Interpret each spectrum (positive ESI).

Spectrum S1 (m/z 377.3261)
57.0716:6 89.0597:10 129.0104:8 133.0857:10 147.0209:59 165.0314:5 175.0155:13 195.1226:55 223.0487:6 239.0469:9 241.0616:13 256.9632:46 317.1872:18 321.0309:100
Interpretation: Tentative composition C21H45O5+. Observed at 129 s.

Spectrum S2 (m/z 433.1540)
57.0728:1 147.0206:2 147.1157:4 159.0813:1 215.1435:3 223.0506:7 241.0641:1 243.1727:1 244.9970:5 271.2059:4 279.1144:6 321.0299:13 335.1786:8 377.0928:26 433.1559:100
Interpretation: Neutral losses: C4H8 to 377.0928, H3PO4 to 335.1786. Formula candidates: C24H27NaO4P+ 0.11. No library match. Observed at 124 s.

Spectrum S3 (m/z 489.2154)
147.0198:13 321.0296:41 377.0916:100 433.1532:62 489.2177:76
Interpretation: Tentative composition C23H39O7P2+. This ion alone may not settle the call. Observed at 125 s.
Peak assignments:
489.2177: C23H39O7P2+ (precursor)
433.1532: C19H31O7P2+
377.0916: C15H23O7P2+
321.0296: C11H15O7P2+
147.0198: C5H8O3P+

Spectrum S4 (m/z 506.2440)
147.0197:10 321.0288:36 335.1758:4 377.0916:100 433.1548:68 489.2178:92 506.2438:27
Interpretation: C23H42NO7P2+; most likely C23H38O7P2 as [M+NH4]+. No structure assigned. Observed at 121 s.
Chance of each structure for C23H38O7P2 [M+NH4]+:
CC(C)(C)c1cc(C(C)(C)C)c(OP2OCC3(CO2)COP(=O)(O)OC3)c(C(C)(C)C)c1 (in silico) 0.18
not listed 0.82
Peak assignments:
506.2438: C23H42NO7P2+ (precursor)
489.2178: C23H39O7P2+
433.1548: C19H31O7P2+
377.0916: C15H23O7P2+
321.0288: C11H15O7P2+

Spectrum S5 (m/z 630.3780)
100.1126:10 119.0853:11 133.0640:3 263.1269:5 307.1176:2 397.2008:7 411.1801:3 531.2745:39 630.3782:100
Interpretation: Small ions: 119.0853 C9H11+, 100.1126 C6H14N+. Formula candidates: C39H52NO6+ 0.23; C32H57NO9P+ 0.10. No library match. Observed at 123 s.

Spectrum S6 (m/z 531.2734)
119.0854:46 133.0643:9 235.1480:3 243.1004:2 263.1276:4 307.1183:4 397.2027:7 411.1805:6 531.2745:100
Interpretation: Tentative composition C33H39O6+. This ion alone may not settle the call. Observed at 122 s.
Peak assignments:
531.2745: C33H39O6+ (precursor)
411.1805: C24H27O6+
397.2027: C24H29O5+
307.1183: C16H19O6+
263.1276: C15H19O4+
235.1480: C18H19+
133.0643: C9H9O+
119.0854: C9H11+

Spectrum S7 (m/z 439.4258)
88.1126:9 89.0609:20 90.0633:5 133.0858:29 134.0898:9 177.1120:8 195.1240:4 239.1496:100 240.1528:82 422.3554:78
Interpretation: Small ions: 89.0609 C4H9O2+, 88.1126 C5H14N+. Often a marker: 89.0609 (polyethylene glycol unit); isomers are possible. Formula: undetermined. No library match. Observed at 124 s.

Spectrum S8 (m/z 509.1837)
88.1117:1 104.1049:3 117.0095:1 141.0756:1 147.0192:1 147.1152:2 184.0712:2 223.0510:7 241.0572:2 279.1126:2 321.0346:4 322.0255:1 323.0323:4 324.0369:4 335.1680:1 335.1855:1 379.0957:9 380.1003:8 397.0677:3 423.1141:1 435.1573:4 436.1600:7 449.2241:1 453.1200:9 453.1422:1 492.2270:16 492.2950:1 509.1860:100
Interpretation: Neutral losses: C4H8 to 453.1200. Small ions: 88.1117 C5H14N+. Formula: undetermined. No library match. Observed at 129 s.

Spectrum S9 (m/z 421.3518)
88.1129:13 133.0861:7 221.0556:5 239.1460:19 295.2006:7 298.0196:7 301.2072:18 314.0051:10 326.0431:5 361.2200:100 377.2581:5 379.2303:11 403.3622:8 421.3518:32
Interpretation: Tentative composition C23H49O6+. A better scan would help confirm this. Observed at 129 s.

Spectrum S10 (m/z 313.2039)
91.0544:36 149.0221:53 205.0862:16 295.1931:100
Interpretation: Neutral losses: H2O to 295.1931. Small ions: 91.0544 C7H7+. Often a marker: 91.0544 (benzyl or tropylium); isomers are possible. Formula: undetermined. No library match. Observed at 132 s.

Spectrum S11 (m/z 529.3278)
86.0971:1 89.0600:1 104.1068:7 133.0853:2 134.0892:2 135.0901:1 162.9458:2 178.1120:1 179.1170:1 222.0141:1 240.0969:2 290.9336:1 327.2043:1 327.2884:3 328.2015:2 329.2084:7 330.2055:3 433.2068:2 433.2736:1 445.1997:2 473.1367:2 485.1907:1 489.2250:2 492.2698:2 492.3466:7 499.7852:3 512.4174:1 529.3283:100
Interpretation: Small ions: 104.1068 C5H14NO+, 89.0600 C4H9O2+, 86.0971 C5H12N+. Often a marker: 104.1068 (choline), 89.0600 (polyethylene glycol unit); isomers are possible. Formula: undetermined. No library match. Observed at 120 s.

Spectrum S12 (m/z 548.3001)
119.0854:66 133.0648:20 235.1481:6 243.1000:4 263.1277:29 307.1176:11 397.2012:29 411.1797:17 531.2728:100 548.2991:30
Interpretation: C33H42NO6+; most likely C33H38O6 as [M+NH4]+. No structure assigned. Observed at 130 s.
Peak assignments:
548.2991: C33H42NO6+ (precursor)
531.2728: C33H39O6+
411.1797: C24H27O6+
397.2012: C24H29O5+
307.1176: C16H19O6+
263.1277: C15H19O4+
235.1481: C18H19+
133.0648: C9H9O+
119.0854: C9H11+

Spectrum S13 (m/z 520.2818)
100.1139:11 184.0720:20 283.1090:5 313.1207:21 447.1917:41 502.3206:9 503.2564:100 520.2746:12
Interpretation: Neutral losses: NH3 to 503.2564. Formula candidates: C30H38N3O5+ 0.24. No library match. Observed at 125 s.

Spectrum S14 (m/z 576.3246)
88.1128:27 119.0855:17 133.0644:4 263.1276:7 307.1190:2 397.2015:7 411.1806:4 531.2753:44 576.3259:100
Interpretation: Small ions: 119.0855 C9H11+, 88.1128 C5H14N+. Formula: undetermined. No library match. Observed at 122 s.

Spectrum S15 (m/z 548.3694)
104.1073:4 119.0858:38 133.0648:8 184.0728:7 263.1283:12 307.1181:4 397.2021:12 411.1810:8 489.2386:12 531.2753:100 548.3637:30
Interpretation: The ion is C28H55NO7P+. Observed at 120 s.

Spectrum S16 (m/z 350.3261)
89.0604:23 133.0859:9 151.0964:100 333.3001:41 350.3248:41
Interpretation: [M+NH4]+ of C19H40O4; a weak lead is 2-[2-(2-tridecoxyethoxy)ethoxy]ethanol, CCCCCCCCCCCCCOCCOCCOCCO or something close to it. Observed at 132 s.
Chance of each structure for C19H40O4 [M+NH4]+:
2-[2-(2-tridecoxyethoxy)ethoxy]ethanol, CCCCCCCCCCCCCOCCOCCOCCO 0.51
not listed 0.49
Peak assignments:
350.3248: C19H44NO4+ (precursor)
333.3001: C19H41O4+
151.0964: C6H15O4+

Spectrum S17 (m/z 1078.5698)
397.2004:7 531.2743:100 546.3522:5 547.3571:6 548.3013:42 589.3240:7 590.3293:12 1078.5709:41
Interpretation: Tentative composition C66H80NO12+. This ion alone may not settle the call. Much of the strong signal is not assigned to this ion. Observed at 128 s.

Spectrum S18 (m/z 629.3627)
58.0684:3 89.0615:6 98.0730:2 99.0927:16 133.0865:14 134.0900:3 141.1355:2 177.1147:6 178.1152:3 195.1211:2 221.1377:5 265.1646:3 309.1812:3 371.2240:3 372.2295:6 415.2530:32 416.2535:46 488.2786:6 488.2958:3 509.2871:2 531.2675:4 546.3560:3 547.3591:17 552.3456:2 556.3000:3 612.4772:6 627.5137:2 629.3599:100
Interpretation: Small ions: 133.0865 C6H13O3+, 99.0927 C5H11N2+. Often a marker: 133.0865 (polyethylene glycol unit); isomers are possible. Formula: undetermined. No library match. Observed at 127 s.

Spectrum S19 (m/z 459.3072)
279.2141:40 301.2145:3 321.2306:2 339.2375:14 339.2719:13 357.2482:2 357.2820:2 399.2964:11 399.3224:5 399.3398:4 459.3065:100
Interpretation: Tentative composition C23H48KO6+. This ion alone may not settle the call. Observed at 129 s.

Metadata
Organism or sample type: Rattus norvegicus
Method: RP LC-QTOF
Strain: low capacity runner (LCR)
Material: plasma
Time: 4 week of age
Sex: Male
Treatment: untrained control
Title: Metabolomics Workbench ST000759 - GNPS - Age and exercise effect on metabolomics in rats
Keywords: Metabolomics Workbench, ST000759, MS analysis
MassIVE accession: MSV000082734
